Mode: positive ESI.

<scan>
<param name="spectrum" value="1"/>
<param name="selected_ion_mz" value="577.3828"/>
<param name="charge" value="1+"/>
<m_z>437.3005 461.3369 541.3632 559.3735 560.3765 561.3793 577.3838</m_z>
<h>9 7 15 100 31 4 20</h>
<annotation>"C24H41N2O5+" "C27H45N2O4+" "C32H49N2O5+ loss of 2 H2O" "C32H51N2O6+ loss of H2O" "" "" "C32H53N2O7+ (precursor)"</annotation>
</scan>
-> Tentative composition C32H53N2O7+. Eluted at 311 s.

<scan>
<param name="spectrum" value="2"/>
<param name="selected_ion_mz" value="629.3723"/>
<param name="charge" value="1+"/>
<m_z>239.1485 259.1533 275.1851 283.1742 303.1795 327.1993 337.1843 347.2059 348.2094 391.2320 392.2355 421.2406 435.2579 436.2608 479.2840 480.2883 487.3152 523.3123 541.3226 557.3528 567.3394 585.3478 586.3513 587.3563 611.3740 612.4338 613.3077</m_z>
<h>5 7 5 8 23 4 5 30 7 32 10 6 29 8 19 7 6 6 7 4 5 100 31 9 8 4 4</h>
<annotation>"C10H23O6+" "C13H23O5+" "C14H27O5+" "C12H27O7+" "C15H27O6+" "C14H31O8+" "C15H29O8+" "C17H31O7+" "" "C19H35O8+" "" "C20H37O9+" "C21H39O9+" "" "C23H43O10+" "" "" "C25H47O11+" "C25H49O12+ loss of C4H8O2" "C26H53O12+ loss of C3H4O2" "C27H51O12+ loss of C2H6O2" "C27H53O13+ loss of C2H4O" "" "" "" "" ""</annotation>
</scan>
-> Tentative composition C29H57O14+. This ion alone may not settle the call. Eluted at 311 s.

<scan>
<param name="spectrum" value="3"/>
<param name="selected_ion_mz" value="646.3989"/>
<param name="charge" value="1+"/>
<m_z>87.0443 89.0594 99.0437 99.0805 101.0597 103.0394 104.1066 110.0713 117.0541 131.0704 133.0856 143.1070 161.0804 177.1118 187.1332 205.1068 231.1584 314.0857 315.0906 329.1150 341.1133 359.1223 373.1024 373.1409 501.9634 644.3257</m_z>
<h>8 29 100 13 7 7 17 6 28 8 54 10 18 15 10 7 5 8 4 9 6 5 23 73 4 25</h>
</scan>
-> By mass alone: 143.1070 C8H15O2+, 131.0704 C6H11O3+, 117.0541 C5H9O3+, 104.1066 C5H14NO+, 103.0394 C4H7O3+, 101.0597 C5H9O2+, 99.0805 C6H11O+, 89.0594 C4H9O2+, 87.0443 C4H7O2+. Commonly read as 104.1066 (choline), 89.0594 (polyethylene glycol unit), though other structures fit. Eluted at 316 s.

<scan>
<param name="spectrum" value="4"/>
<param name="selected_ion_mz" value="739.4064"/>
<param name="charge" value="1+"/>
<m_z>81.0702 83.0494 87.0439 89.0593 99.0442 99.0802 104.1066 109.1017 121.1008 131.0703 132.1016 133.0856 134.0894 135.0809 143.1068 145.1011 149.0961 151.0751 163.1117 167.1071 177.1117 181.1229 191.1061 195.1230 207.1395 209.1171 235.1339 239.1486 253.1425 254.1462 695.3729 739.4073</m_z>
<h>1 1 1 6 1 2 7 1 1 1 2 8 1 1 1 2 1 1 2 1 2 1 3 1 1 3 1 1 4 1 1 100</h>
<annotation>"C6H9+" "C5H7O+" "C4H7O2+" "C4H9O2+" "C5H7O2+" "C6H11O+" "" "C8H13+" "C9H13+" "C6H11O3+" "" "" "" "C9H11O+" "C8H15O2+" "C11H13+" "C10H13O+" "C9H11O2+" "C11H15O+" "C10H15O2+" "C8H17O4+" "C11H17O2+" "C12H15O2+" "C8H19O5+" "" "C12H17O3+" "" "C10H23O6+" "C14H21O4+" "" "" "C33H64NaO16+ (precursor)"</annotation>
</scan>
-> Ion C33H64NaO16+, likely [M+Na]+ of C33H64O16; structure open. This ion alone may not settle the call. Eluted at 319 s.

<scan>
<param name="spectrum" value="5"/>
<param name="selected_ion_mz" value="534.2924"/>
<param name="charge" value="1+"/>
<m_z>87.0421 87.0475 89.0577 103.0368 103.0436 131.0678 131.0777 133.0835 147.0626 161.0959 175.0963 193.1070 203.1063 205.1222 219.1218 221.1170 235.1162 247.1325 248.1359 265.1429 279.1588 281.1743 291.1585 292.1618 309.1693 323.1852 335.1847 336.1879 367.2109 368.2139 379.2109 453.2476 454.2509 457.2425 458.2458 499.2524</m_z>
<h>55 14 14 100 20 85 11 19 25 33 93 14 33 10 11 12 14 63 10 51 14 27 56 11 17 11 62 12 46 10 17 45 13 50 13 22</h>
<annotation>"" "" "" "" "" "" "" "" "" "C11H13O+" "C8H15O4+" "C8H17O5+" "C13H15O2+" "C13H17O2+" "C10H19O5+" "C13H17O3+" "C10H19O6+" "C15H19O3+" "" "C15H21O4+" "C16H23O4+" "C16H25O4+" "C17H23O4+" "" "C17H25O5+" "C18H27O5+" "" "" "C20H31O6+" "" "" "C24H37O8+ loss of CH7NO3" "" "C23H37O9+ loss of C2H7NO2" "" "C25H39O10+ loss of H2O + NH3"</annotation>
</scan>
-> Ion C25H44NO11+, likely [M+NH4]+ of C25H40O11; structure open. Eluted at 324 s.

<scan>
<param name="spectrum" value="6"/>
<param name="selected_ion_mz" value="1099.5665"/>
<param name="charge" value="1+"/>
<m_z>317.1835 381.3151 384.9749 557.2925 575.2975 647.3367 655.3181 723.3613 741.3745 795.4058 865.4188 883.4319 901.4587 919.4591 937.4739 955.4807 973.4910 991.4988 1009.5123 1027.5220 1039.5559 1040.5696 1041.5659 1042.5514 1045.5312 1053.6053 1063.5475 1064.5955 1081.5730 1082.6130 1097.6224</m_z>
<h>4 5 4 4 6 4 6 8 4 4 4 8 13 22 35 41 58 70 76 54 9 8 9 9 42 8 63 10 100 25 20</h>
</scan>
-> Mass differences fit 2 H2O to 1063.5475, 3 H2O to 1045.5312. Eluted at 329 s.

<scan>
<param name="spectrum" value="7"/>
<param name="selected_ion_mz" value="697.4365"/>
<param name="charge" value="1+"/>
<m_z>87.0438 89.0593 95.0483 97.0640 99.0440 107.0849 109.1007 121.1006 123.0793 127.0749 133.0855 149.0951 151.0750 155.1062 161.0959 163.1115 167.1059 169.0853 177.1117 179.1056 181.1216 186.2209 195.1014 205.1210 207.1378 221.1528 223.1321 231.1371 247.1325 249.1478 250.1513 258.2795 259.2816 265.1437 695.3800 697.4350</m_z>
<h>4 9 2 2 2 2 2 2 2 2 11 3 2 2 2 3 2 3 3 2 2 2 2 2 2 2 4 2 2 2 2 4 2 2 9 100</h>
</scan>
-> By mass alone: 163.1115 C11H15O+, 121.1006 C9H13+, 109.1007 C8H13+, 107.0849 C8H11+, 99.0440 C5H7O2+, 89.0593 C4H9O2+, 87.0438 C4H7O2+. Commonly read as 89.0593 (polyethylene glycol unit), though other structures fit. Eluted at 335 s.

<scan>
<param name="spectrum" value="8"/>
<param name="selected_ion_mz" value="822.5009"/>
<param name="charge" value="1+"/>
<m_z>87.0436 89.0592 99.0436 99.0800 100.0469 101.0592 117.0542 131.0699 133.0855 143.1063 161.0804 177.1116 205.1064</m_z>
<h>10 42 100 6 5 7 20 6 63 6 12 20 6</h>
<annotation>"C4H7O2+" "C4H9O2+" "C5H7O2+" "C6H11O+" "" "C5H9O2+" "C5H9O3+" "C6H11O3+" "" "C8H15O2+" "C7H13O4+" "C8H17O4+" "C9H17O5+"</annotation>
</scan>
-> Ion C37H76NO18+, likely [M+NH4]+ of C37H72O18; structure open. Eluted at 337 s.

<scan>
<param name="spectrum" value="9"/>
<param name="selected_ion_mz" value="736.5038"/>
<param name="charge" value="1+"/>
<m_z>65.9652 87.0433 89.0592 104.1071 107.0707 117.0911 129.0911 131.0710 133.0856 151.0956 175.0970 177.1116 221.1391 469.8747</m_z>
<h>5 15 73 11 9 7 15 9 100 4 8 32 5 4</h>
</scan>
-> By mass alone: 129.0911 C7H13O2+, 117.0911 C6H13O2+, 107.0707 C4H11O3+, 104.1071 C5H14NO+, 89.0592 C4H9O2+, 87.0433 C4H7O2+. Commonly read as 89.0592 (polyethylene glycol unit), though other structures fit. Eluted at 339 s.

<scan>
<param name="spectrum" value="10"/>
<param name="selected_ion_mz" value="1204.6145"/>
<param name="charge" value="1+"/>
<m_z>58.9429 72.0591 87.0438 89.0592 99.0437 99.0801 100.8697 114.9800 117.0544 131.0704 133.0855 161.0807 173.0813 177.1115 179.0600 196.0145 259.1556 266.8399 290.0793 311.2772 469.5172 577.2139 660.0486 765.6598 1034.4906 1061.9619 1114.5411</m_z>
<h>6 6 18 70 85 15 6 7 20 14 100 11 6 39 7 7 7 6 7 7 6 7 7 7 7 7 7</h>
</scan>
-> By mass alone: 131.0704 C6H11O3+, 117.0544 C5H9O3+, 89.0592 C4H9O2+, 87.0438 C4H7O2+. Commonly read as 89.0592 (polyethylene glycol unit), though other structures fit. Eluted at 339 s.

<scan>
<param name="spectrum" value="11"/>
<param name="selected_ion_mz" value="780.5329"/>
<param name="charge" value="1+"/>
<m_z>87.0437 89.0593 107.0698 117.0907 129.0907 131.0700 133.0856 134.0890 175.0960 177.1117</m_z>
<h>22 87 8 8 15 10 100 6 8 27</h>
<annotation>"C4H7O2+" "C4H9O2+" "C4H11O3+" "C6H13O2+" "C7H13O2+" "C6H11O3+" "" "" "C8H15O4+" "C8H17O4+"</annotation>
</scan>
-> Tentative composition C36H78NO16+. Eluted at 341 s.

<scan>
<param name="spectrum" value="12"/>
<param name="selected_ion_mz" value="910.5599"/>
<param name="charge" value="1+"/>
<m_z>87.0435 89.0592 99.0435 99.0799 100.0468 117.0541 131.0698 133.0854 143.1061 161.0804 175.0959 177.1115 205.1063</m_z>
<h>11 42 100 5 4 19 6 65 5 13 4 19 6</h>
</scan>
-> By mass alone: 117.0541 C5H9O3+, 89.0592 C4H9O2+, 87.0435 C4H7O2+. Commonly read as 89.0592 (polyethylene glycol unit), though other structures fit. Eluted at 345 s.

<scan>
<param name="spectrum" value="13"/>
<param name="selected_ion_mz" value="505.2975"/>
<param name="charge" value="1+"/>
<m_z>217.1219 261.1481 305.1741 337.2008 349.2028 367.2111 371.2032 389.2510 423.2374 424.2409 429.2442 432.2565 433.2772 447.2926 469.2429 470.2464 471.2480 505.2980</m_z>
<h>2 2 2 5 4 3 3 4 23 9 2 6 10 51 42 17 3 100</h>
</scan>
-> Composition C23H46NaO10+; not identified further. This scan alone may not settle the call. Eluted at 345 s.

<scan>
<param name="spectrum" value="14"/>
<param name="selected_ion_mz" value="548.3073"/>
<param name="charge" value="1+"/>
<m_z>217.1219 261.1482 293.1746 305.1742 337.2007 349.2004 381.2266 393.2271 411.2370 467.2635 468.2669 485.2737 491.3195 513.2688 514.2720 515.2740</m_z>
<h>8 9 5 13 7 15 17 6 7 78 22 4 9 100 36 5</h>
<annotation>"C14H17O2+" "C16H21O3+" "C17H25O4+" "" "C19H29O5+" "" "C21H33O6+" "" "C22H35O7+" "C25H39O8+ loss of CH7NO3" "" "C25H41O9+ loss of CH5NO2" "" "C26H41O10+ loss of H2O + NH3" "" ""</annotation>
</scan>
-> Ion C26H46NO11+, likely [M+NH4]+ of C26H42O11; structure open. This scan alone may not settle the call. Eluted at 349 s.

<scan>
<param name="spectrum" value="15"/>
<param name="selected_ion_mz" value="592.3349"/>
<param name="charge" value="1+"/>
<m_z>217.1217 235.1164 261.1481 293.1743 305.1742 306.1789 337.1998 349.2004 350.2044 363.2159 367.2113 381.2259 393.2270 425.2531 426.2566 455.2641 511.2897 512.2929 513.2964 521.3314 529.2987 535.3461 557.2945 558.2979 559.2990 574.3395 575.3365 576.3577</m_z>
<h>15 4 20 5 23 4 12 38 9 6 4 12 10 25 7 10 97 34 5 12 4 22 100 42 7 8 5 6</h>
<annotation>"C14H17O2+" "C10H19O6+" "C16H21O3+" "C17H25O4+" "C18H25O4+" "" "C19H29O5+" "" "" "" "C20H31O6+" "C21H33O6+" "" "C23H37O7+" "" "C24H39O8+" "C27H43O9+ loss of CH7NO3" "" "" "C26H49O10+ loss of C2HNO2" "C27H45O10+ loss of CH5NO2" "" "C28H45O11+ loss of H2O + NH3" "" "" "" "" ""</annotation>
</scan>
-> Ion C28H50NO12+, likely [M+NH4]+ of C28H46O12; structure open. This scan alone may not settle the call. Eluted at 352 s.

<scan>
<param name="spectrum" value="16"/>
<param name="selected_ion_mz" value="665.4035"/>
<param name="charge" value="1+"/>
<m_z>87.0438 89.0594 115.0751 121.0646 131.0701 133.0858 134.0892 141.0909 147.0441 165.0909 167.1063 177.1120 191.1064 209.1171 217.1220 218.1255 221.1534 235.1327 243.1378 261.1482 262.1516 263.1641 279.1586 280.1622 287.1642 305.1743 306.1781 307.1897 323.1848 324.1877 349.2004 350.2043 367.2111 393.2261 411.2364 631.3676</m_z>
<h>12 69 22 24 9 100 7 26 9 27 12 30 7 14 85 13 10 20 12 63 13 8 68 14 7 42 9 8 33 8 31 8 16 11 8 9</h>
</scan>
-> By mass alone: 141.0909 C8H13O2+, 131.0701 C6H11O3+, 121.0646 C8H9O+, 115.0751 C6H11O2+, 89.0594 C4H9O2+, 87.0438 C4H7O2+. Commonly read as 89.0594 (polyethylene glycol unit), though other structures fit. Eluted at 353 s.

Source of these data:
Source: Ostreopsis
Instrument: LTQ Orbitrap Elite
Material: culture supernatant
Extract: PPL solid phase extraction at pH 8
Method: HCD 25 fragmentation
Dataset: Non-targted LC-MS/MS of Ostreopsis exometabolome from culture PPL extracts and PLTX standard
Tags: Ostreopsis, DOM, exometabolome
Repository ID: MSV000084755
